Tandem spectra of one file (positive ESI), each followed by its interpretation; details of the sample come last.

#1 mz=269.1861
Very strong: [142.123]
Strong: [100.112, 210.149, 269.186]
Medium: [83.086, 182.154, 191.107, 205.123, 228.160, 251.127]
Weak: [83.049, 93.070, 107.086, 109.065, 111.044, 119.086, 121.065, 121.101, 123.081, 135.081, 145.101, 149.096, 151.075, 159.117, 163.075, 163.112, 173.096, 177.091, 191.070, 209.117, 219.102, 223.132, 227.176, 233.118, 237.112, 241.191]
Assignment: Candidate ion formulas, none certain: C14H25N2O3+ (score 0.55, explains 89%). If right, neutral C14H24N2O3, [M+H]+. Under C14H25N2O3+: main product ions: 228.160 C12H22NO3+, 210.149 C12H20NO2+, 142.123 C8H16NO+, 100.112 C6H14N+. tR 332 s.

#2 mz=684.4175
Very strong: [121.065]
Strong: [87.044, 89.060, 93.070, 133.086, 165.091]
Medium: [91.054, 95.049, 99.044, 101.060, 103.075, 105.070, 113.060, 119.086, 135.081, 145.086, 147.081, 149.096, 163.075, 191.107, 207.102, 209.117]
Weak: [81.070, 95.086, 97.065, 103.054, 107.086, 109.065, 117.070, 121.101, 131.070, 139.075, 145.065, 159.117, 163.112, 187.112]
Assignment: Fragments: 165.091 C10H13O2+, 121.065 C8H9O+, 93.070 C7H9+, 89.060 C4H9O2+. [M+NH4]+ of C32H58O14; best candidate, uncertain: OCCOCCOCCOCCOCCOCCOCCOCCOCCOCCOCCOCCOCCOc1ccccc1. Class: Phenol ethers. tR 502 s.
Chance of each structure for C32H58O14 [M+NH4]+: OCCOCCOCCOCCOCCOCCOCCOCCOCCOCCOCCOCCOCCOc1ccccc1: 0.57; other: 0.43

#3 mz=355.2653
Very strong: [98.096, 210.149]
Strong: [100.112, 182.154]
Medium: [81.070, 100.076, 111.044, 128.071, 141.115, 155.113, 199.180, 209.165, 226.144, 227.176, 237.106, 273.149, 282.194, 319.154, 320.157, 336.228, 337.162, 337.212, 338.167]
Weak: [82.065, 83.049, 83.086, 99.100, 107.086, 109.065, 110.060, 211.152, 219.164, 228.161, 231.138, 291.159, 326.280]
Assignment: Small ions: 128.071 C6H10NO2+, 100.112 C6H14N+, 98.096 C6H12N+. tR 357 s.

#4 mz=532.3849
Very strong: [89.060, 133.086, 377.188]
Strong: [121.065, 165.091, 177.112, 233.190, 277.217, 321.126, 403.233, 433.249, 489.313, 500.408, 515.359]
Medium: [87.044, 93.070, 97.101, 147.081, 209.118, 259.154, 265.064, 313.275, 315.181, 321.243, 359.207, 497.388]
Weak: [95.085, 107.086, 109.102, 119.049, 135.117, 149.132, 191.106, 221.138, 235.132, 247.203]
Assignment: Losses from the precursor: NH3 to 515.359. Fragment formulas: 515.359 C28H51O8+, 403.233 C20H35O8+, 277.217 C18H29O2+. [M+NH4]+ of C28H50O8, probably CC(C)(C)CC(C)(C)c1ccc(OCCOCCOCCOCCOCCOCCOCCO)cc1. tR 724 s.
Chance of each structure for C28H50O8 [M+NH4]+: CC(C)(C)CC(C)(C)c1ccc(OCCOCCOCCOCCOCCOCCOCCO)cc1: 0.75; other: 0.25

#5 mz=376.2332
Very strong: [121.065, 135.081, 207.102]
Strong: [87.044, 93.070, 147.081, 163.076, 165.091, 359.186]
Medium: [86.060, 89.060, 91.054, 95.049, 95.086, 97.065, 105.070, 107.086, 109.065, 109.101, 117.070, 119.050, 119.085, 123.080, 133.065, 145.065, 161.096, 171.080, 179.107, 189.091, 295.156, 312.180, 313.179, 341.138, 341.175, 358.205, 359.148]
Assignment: Fragments: 165.091 C10H13O2+, 163.076 C10H11O2+, 147.081 C10H11O+, 135.081 C9H11O+, 121.065 C8H9O+, 93.070 C7H9+. Best ion formula, uncertain: C18H34NO7+. tR 489 s.

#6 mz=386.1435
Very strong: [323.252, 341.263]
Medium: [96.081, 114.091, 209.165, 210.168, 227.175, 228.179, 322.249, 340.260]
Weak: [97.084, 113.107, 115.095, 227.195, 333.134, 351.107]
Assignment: Likely formula C17H20O9 ([M+NH4]+, ion C17H24NO9+). Some main peaks are unassigned, so the spectrum may be mixed. tR 226 s.

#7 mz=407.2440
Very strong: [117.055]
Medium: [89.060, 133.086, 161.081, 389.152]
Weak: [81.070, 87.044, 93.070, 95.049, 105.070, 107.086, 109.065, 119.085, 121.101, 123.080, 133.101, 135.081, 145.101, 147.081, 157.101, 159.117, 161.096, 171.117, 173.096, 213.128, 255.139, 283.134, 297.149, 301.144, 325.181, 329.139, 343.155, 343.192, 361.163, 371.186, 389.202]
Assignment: Small ions: 133.086 C6H13O3+, 117.055 C5H9O3+, 89.060 C4H9O2+. tR 383 s.

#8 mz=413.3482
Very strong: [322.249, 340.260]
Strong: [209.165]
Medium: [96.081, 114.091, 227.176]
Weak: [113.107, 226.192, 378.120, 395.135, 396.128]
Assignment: Small ions: 114.091 C6H12NO+, 96.081 C6H10N+. tR 226 s.

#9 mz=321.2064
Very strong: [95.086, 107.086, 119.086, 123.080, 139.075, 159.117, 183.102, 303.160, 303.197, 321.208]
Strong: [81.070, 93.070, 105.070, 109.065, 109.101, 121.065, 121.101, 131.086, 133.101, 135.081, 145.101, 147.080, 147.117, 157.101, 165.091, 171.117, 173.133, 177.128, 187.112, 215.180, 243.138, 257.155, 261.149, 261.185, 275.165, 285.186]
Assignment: Losses from the precursor: H2O to 303.197, 2 H2O to 285.186, C2H6O to 275.165, C2H4O2 to 261.185. Assigned ions: 119.086 C9H11+, 95.086 C7H11+. The ion is C19H29O4+. tR 532 s.

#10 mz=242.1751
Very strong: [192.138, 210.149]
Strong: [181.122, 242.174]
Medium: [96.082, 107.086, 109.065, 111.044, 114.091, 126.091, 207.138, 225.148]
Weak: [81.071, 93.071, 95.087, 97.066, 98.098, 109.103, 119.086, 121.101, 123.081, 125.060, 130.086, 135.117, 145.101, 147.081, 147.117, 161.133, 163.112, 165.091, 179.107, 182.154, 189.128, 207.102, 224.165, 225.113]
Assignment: Losses from the precursor: CH4O to 210.149. The ion is C13H24NO3+. This scan alone may not settle the call. tR 422 s.

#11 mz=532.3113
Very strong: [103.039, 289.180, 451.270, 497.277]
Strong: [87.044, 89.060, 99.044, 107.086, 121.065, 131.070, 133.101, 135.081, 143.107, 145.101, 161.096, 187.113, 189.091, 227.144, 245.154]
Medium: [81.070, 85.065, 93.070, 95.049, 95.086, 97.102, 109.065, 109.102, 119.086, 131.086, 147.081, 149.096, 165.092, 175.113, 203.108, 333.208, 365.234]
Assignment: Fragments: 451.270 C25H39O7+, 289.180 C18H25O3+, 245.154 C16H21O2+, 161.096 C11H13O+, 103.039 C4H7O3+, 87.044 C4H7O2+. Likely formula C26H42O10 ([M+NH4]+, ion C26H46NO10+). tR 511 s.

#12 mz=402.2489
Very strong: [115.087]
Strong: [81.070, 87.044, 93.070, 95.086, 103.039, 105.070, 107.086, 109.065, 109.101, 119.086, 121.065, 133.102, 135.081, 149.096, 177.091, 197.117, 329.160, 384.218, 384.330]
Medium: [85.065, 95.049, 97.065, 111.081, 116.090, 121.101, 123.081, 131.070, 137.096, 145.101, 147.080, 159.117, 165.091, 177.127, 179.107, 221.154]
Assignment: Best ion formula, uncertain: C20H36NO7+. Another ion of the same compound would help confirm this. tR 572 s.

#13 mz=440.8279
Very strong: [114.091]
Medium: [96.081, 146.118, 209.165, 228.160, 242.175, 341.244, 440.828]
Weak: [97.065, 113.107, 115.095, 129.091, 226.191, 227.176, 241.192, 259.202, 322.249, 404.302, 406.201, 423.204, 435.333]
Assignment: Small ions: 146.118 C7H16NO2+, 114.091 C6H12NO+, 96.081 C6H10N+. tR 387 s.

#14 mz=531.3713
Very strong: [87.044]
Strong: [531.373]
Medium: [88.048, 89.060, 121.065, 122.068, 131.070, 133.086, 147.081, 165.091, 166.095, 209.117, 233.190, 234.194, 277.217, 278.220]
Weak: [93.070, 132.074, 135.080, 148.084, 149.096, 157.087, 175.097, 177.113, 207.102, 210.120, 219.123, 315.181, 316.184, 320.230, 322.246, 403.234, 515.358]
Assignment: Likely formula C28H48O8 ([M+NH4]+, ion C28H52NO8+). What was isolated is the M+1 isotope of that ion. tR 637 s.

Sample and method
Source given for the study: environmental samples
Instrument: Q Exactive
Study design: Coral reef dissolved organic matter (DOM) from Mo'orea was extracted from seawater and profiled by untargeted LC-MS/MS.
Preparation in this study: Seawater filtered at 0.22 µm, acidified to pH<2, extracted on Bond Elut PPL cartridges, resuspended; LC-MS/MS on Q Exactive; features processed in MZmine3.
Setting: coral reef, Mo'orea
Material: seawater DOM (PPL extract)
Method: Q Exactive LC-MS/MS, PPL extract
Data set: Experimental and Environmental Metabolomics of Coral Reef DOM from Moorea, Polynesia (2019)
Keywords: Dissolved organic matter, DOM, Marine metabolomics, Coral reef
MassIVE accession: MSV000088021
